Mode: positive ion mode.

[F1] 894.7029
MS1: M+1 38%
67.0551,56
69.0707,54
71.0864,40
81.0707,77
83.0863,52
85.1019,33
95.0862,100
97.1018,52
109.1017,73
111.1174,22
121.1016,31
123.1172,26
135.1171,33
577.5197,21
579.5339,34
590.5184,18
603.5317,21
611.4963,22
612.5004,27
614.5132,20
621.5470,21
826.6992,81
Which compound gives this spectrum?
Low-mass fragments fit 111.1174 C8H15+, 109.1017 C8H13+, 97.1018 C7H13+, 95.0862 C7H11+, 85.1019 C6H13+, 83.0863 C6H11+, 81.0707 C6H9+, 71.0864 C5H11+, 69.0707 C5H9+, 67.0551 C5H7+. Elutes at 20.1 min. Collision energy 27.5.

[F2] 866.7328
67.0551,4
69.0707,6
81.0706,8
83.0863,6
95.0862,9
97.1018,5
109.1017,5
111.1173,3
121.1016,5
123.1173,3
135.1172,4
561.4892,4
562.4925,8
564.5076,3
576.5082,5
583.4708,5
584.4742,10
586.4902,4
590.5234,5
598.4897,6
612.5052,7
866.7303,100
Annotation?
Ion formula probably C54H98NaO6+. Likely class: Glycerolipids. The selected precursor is its M+1 isotope peak. Estimated probability 0.85. Elutes at 19.8 min. Collision energy 27.5.

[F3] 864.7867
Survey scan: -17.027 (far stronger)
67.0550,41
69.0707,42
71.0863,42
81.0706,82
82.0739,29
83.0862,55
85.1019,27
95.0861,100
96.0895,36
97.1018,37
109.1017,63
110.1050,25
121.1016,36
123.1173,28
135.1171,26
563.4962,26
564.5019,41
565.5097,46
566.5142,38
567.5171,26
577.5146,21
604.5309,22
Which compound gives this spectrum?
Low-mass fragments fit 109.1017 C8H13+, 97.1018 C7H13+, 95.0861 C7H11+, 85.1019 C6H13+, 83.0862 C6H11+, 81.0706 C6H9+, 71.0863 C5H11+, 69.0707 C5H9+, 67.0550 C5H7+. Elutes at 20.3 min. Collision energy 27.5.

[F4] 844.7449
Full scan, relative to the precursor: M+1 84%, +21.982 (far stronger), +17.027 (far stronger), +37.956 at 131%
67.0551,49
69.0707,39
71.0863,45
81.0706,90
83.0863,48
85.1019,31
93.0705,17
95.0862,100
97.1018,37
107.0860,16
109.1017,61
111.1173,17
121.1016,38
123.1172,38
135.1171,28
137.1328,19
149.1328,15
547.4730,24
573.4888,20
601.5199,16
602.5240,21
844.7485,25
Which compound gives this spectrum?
Ion formula probably C54H99O6+. Elutes at 20.1 min. Collision energy 27.5.

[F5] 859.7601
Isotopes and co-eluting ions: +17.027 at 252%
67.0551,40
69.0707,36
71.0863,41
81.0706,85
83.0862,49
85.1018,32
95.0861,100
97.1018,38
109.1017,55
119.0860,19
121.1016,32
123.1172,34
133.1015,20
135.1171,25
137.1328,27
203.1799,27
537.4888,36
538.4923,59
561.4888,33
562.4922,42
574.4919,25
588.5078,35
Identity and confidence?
Ion formula probably C54H100NO6+. Elutes at 20.0 min. Collision energy 27.5.

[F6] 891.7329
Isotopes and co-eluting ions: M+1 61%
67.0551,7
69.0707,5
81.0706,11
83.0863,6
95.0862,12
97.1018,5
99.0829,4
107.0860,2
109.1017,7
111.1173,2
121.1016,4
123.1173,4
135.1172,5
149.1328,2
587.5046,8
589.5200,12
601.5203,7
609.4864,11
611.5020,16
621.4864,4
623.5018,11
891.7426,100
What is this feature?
Low-mass fragments fit 111.1173 C8H15+, 109.1017 C8H13+, 107.0860 C8H11+, 97.1018 C7H13+, 95.0862 C7H11+, 83.0863 C6H11+, 81.0706 C6H9+, 69.0707 C5H9+, 67.0551 C5H7+. Elutes at 19.9 min. Collision energy 27.5.

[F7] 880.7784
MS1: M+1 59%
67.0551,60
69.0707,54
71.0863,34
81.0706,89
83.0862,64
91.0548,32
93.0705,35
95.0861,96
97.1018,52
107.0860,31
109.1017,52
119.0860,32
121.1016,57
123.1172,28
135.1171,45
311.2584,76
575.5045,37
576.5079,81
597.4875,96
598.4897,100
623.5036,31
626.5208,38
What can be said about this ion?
Ion formula probably C57H102NO5+. Estimated probability 0.55. Elutes at 20.2 min. Collision energy 27.5.
Peaks:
67.0551 C5H7+
69.0707 C5H9+
71.0863 C5H11+
81.0706 C6H9+
83.0862 C6H11+
91.0548 C7H7+
93.0705 C7H9+
95.0861 C7H11+
97.1018 C7H13+
107.0860 C8H11+
109.1017 C8H13+
119.0860 C9H11+
575.5045 C37H67O4+

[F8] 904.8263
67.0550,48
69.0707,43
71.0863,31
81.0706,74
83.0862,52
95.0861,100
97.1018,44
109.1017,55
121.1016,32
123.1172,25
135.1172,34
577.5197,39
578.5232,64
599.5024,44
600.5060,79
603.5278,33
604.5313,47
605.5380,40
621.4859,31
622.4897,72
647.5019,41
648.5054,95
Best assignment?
Low-mass fragments fit 109.1017 C8H13+, 97.1018 C7H13+, 95.0861 C7H11+, 83.0862 C6H11+, 81.0706 C6H9+, 71.0863 C5H11+, 69.0707 C5H9+, 67.0550 C5H7+. The spectrum may be mixed. Elutes at 20.3 min. Collision energy 27.5.

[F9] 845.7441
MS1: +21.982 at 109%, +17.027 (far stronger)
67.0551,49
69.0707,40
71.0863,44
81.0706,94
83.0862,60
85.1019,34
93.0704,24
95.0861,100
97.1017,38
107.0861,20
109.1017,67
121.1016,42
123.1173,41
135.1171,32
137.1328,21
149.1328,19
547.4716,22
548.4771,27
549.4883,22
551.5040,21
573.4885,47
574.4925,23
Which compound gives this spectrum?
Ion formula probably C53H98NO6+. Elutes at 20.0 min. Collision energy 27.5.

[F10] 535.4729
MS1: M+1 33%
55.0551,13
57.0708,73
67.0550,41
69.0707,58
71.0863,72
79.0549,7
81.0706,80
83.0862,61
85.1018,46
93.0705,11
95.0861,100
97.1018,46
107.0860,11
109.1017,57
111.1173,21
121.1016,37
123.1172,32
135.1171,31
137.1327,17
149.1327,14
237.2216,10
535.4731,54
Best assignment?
Ion C34H63O4+, likely [M+H-H2O]+ of C34H64O5; structure open. Likely class: Glycerolipids. Estimated probability 0.81. Elutes at 20.0 min. Collision energy 27.5.
Peaks:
55.0551 C4H7+
57.0708 C4H9+
67.0550 C5H7+
69.0707 C5H9+
71.0863 C5H11+
79.0549 C6H7+
81.0706 C6H9+
83.0862 C6H11+
85.1018 C6H13+
93.0705 C7H9+
95.0861 C7H11+
97.1018 C7H13+
107.0860 C8H11+
109.1017 C8H13+
111.1173 C8H15+
237.2216 C16H29O+
535.4731 C34H63O4+ precursor

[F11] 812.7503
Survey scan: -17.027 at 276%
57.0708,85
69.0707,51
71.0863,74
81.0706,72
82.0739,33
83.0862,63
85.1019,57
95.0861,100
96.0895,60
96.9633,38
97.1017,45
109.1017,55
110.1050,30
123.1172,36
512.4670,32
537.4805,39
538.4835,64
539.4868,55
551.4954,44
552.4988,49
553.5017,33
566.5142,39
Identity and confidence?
Low-mass fragments fit 109.1017 C8H13+, 97.1017 C7H13+, 95.0861 C7H11+, 85.1019 C6H13+, 83.0862 C6H11+, 81.0706 C6H9+, 71.0863 C5H11+, 69.0707 C5H9+. Elutes at 20.2 min. Collision energy 27.5.

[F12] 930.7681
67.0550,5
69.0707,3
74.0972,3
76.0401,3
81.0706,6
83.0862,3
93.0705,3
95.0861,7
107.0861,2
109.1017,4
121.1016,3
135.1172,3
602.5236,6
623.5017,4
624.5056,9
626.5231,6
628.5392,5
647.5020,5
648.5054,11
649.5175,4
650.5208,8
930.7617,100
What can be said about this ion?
Low-mass fragments fit 109.1017 C8H13+, 107.0861 C8H11+, 95.0861 C7H11+, 93.0705 C7H9+, 83.0862 C6H11+, 81.0706 C6H9+, 76.0401 C2H6NO2+, 74.0972 C4H12N+, 69.0707 C5H9+, 67.0550 C5H7+. Elutes at 19.8 min. Collision energy 27.5.

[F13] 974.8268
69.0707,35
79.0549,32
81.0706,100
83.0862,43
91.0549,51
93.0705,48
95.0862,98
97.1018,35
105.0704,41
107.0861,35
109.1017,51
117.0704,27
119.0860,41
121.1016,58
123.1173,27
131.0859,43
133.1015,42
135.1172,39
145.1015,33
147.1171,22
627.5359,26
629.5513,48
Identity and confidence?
Low-mass fragments fit 147.1171 C11H15+, 145.1015 C11H13+, 133.1015 C10H13+, 131.0859 C10H11+, 119.0860 C9H11+, 117.0704 C9H9+, 109.1017 C8H13+, 107.0861 C8H11+, 105.0704 C8H9+, 97.1018 C7H13+, 95.0862 C7H11+, 93.0705 C7H9+, 91.0549 C7H7+, 83.0862 C6H11+, 81.0706 C6H9+, 79.0549 C6H7+, 69.0707 C5H9+. Elutes at 19.8 min. Collision energy 27.5.

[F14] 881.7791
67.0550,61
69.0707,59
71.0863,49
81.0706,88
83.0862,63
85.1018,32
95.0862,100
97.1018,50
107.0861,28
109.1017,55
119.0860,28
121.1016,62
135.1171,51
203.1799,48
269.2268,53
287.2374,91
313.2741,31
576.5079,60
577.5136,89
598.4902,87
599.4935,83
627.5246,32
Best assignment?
Low-mass fragments fit 119.0860 C9H11+, 109.1017 C8H13+, 107.0861 C8H11+, 97.1018 C7H13+, 95.0862 C7H11+, 85.1018 C6H13+, 83.0862 C6H11+, 81.0706 C6H9+, 71.0863 C5H11+, 69.0707 C5H9+, 67.0550 C5H7+. The spectrum may be mixed. Elutes at 20.2 min. Collision energy 27.5.

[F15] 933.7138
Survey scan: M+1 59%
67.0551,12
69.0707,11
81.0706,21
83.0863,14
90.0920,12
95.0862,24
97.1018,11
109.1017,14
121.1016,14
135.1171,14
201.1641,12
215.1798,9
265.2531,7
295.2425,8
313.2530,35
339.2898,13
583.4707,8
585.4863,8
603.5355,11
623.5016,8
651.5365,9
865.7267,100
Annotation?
Low-mass fragments fit 109.1017 C8H13+, 97.1018 C7H13+, 95.0862 C7H11+, 90.0920 C4H12NO+, 83.0863 C6H11+, 81.0706 C6H9+, 69.0707 C5H9+, 67.0551 C5H7+. Elutes at 20.1 min. Collision energy 27.5.

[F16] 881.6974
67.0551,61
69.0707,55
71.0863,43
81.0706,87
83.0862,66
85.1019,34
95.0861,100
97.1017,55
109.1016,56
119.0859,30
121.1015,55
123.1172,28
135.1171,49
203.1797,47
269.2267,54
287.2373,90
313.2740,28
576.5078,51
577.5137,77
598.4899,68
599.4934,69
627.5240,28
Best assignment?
Low-mass fragments fit 119.0859 C9H11+, 109.1016 C8H13+, 97.1017 C7H13+, 95.0861 C7H11+, 85.1019 C6H13+, 83.0862 C6H11+, 81.0706 C6H9+, 71.0863 C5H11+, 69.0707 C5H9+, 67.0551 C5H7+. The spectrum may be mixed. Elutes at 20.2 min. Collision energy 27.5.

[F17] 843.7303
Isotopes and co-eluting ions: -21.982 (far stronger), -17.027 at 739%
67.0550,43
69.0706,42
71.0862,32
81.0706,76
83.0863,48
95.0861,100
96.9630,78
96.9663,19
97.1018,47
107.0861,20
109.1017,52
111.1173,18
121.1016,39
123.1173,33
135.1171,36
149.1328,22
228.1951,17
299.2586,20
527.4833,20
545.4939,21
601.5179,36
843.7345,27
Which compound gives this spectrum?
Low-mass fragments fit 111.1173 C8H15+, 109.1017 C8H13+, 107.0861 C8H11+, 97.1018 C7H13+, 95.0861 C7H11+, 83.0863 C6H11+, 81.0706 C6H9+, 71.0862 C5H11+, 69.0706 C5H9+, 67.0550 C5H7+. Elutes at 19.7 min. Collision energy 27.5.

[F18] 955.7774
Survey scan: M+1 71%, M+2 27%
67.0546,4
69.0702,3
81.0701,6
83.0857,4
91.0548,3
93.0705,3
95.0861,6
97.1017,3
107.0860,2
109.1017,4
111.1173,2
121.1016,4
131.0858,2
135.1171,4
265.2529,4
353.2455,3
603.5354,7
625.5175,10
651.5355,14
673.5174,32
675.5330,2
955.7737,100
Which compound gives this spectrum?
Composition C61H104NaO6+; not identified further. Likely class: Glycerolipids. Estimated probability 0.94. Elutes at 20.2 min. Collision energy 27.5.
Peaks:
67.0546 C5H7+
69.0702 C5H9+
81.0701 C6H9+
83.0857 C6H11+
91.0548 C7H7+
93.0705 C7H9+
95.0861 C7H11+
97.1017 C7H13+
107.0860 C8H11+
109.1017 C8H13+
111.1173 C8H15+
131.0858 C10H11+
265.2529 C18H33O+
625.5175 C39H70NaO4+
955.7737 C61H104NaO6+ precursor

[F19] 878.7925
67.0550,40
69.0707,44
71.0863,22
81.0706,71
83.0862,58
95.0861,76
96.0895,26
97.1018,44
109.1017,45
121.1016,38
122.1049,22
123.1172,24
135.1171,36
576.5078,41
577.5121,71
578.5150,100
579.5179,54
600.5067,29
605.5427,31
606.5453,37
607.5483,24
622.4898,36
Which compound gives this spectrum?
Low-mass fragments fit 109.1017 C8H13+, 97.1018 C7H13+, 95.0861 C7H11+, 83.0862 C6H11+, 81.0706 C6H9+, 71.0863 C5H11+, 69.0707 C5H9+, 67.0550 C5H7+. The spectrum may be mixed. Elutes at 20.2 min. Collision energy 27.5.

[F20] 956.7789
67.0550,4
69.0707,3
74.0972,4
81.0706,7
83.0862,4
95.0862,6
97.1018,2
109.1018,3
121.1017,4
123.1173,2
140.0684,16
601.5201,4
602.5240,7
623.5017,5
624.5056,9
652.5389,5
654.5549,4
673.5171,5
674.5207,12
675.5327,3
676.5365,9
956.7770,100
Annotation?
Ion formula probably C61H104NaO6+. The selected precursor is its M+1 isotope peak. Elutes at 19.9 min. Collision energy 27.5.

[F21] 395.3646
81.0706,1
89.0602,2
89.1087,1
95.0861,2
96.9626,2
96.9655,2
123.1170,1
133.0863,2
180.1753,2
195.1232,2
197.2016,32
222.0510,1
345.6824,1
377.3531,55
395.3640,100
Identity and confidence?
Ion formula probably C24H47N2O2+. Estimated probability 0.78. Elutes at 19.7 min. Collision energy 27.5.
Peaks:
197.2016 C12H25N2+
377.3531 C24H45N2O+ (H2O lost)
395.3640 C24H47N2O2+ precursor
Candidates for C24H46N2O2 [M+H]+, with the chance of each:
1,14-diazacyclohexacosane-2,15-dione, O=C1CCCCCCCCCCCNC(=O)CCCCCCCCCCCN1 (0.35)
something else (0.65)

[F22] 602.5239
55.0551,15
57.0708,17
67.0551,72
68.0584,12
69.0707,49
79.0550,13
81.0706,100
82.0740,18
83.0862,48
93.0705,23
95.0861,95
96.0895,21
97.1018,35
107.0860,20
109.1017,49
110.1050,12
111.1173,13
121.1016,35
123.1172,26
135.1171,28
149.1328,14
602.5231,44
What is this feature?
Low-mass fragments fit 111.1173 C8H15+, 109.1017 C8H13+, 107.0860 C8H11+, 97.1018 C7H13+, 95.0861 C7H11+, 93.0705 C7H9+, 83.0862 C6H11+, 81.0706 C6H9+, 79.0550 C6H7+, 69.0707 C5H9+, 67.0551 C5H7+. Elutes at 19.7 min. Collision energy 27.5.

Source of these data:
Organism or sample type: Homo sapiens
Acquired on: Thermo Q Exactive Orbitrap
Clinical group: healthy
Extract: hexane phase (neutral lipids)
Material: adipose tissue
Sample: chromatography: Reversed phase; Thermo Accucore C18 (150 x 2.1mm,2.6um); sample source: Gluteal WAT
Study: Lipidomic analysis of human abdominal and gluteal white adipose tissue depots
